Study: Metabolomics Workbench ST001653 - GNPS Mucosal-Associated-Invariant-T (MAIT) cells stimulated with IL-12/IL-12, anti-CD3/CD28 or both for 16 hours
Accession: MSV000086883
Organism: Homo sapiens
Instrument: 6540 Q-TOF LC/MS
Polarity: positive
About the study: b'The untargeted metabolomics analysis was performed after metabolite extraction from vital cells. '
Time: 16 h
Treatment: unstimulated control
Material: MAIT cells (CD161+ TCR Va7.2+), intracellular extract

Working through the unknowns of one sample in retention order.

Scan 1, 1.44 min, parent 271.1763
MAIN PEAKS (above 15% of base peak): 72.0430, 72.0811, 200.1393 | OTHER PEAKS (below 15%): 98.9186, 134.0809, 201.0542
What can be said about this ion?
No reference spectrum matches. Ranked ion formulas (unconfirmed): C12H23N4O3+ (73% of fragment height). Top candidate: [M+H]+ of C12H22N4O3. Under C12H23N4O3+: fragment formulas: 200.1393 C9H18N3O2+, 134.0809 C5H12NO3+, 72.0811 C4H10N+.

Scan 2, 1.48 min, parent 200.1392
MAIN PEAKS (above 15% of base peak): 62.0604 [C2H8NO+], 85.0284 [C4H5O2+], 100.0752 [C5H10NO+] | OTHER PEAKS (below 15%): 72.0452 [C3H6NO+], 80.9484, 82.0716, 84.0819, 102.0915 [C5H12NO+ loss of C4H6N2O], 103.0949, 110.0985, 129.1022 [C6H13N2O+ loss of C3H5NO]
What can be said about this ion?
Ion formula probably C9H18N3O2+. Confidence 0.69.

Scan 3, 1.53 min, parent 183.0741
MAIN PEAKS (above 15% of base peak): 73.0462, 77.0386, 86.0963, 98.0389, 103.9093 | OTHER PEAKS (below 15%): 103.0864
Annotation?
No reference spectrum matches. Formula: undetermined. By mass alone: 103.0864 C4H11N2O+, 86.0963 C5H12N+. Possible markers: 86.0963 (leucine or isoleucine immonium).

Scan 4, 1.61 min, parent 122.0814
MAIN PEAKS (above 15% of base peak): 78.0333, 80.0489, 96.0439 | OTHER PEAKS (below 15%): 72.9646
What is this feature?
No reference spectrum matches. Formula: undetermined. By mass alone: 80.0489 C5H6N+, 78.0333 C5H4N+.

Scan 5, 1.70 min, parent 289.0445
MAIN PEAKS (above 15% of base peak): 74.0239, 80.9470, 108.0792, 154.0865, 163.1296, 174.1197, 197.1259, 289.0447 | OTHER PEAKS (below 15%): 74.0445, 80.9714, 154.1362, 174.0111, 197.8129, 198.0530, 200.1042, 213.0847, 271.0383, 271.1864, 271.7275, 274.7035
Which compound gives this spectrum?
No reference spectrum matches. Formula: undetermined. By mass alone: 74.0239 C2H4NO2+.

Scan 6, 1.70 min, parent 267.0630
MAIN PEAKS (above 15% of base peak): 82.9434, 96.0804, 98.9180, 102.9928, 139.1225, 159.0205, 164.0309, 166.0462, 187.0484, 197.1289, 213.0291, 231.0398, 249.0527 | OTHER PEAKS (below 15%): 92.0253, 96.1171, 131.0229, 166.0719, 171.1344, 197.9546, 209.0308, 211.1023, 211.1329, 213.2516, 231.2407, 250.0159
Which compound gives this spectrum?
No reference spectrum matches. Formula: undetermined. Losses from the precursor: H2O to 249.0527. By mass alone: 96.0804 C6H10N+.

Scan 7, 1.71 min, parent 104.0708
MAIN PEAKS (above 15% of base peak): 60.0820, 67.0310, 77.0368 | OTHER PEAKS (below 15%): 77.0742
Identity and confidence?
Ion formula probably C4H10NO2+.

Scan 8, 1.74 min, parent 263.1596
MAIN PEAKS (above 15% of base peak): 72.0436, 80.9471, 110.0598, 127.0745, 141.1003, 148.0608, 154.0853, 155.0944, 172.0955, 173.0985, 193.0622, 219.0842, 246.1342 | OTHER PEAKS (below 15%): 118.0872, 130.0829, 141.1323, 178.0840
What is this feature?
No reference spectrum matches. Formula: undetermined. Losses from the precursor: NH3 to 246.1342, C3H9NO2 to 172.0955. By mass alone: 72.0436 C3H6NO+.

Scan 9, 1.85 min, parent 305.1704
MAIN PEAKS (above 15% of base peak): 76.0205, 100.0502, 130.0498 [C5H8NO3+], 154.0863 [C8H12NO2+], 172.0964 [C8H14NO3+], 173.1011, 287.1550 | OTHER PEAKS (below 15%): 80.9464, 84.0439 [C4H6NO+], 104.0639, 127.0951, 140.0160, 162.8946, 164.9200, 175.0452
What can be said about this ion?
Ion formula probably C13H25N2O6+. Confidence 0.80.

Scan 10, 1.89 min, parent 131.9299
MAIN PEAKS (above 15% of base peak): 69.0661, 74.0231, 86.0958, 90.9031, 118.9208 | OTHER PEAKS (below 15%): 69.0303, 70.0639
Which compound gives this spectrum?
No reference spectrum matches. Formula: undetermined.

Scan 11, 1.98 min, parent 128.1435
MAIN PEAKS (above 15% of base peak): 70.0649 [C4H8N+ loss of C4H10], 128.1432 [precursor] | OTHER PEAKS (below 15%): 70.0989, 71.9979, 88.9049
What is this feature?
C8H18N+; most likely C8H17N as [M+H]+. No structure assigned. Confidence 0.85.

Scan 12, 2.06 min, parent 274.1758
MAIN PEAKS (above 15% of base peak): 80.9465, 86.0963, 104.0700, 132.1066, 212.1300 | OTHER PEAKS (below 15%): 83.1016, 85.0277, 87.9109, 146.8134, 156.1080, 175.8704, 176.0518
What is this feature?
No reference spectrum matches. Ranked ion formulas (unconfirmed): C12H24N3O4+ (32% of fragment height). By mass alone: 104.0700 C4H10NO2+, 86.0963 C5H12N+, 85.0277 C4H5O2+. Possible markers: 86.0963 (leucine or isoleucine immonium).

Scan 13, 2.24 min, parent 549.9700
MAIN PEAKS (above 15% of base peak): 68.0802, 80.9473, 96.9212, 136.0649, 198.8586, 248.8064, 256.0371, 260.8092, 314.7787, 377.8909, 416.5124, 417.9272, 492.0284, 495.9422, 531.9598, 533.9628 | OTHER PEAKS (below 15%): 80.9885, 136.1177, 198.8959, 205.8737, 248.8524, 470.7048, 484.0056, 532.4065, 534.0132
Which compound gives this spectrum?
Reads as inorganic or metal-containing ion. Confidence 0.65.

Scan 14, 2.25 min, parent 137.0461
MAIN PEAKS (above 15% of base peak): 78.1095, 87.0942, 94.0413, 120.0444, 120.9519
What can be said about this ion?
Ion formula probably C5H5N4O+. A better scan would help confirm this. Some main peaks are unassigned, so the spectrum may be mixed.

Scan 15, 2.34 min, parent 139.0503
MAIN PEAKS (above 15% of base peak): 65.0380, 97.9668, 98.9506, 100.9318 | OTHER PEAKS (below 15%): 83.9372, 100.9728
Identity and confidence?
C6H7N2O2+; most likely C6H6N2O2 as [M+H]+. No structure assigned. Some main peaks are unassigned, so the spectrum may be mixed.

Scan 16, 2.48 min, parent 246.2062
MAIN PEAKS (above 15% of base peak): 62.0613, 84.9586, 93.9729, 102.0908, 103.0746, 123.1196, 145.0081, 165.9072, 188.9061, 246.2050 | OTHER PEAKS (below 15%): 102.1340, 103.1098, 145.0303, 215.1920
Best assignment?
Ion formula probably C13H28NO3+.
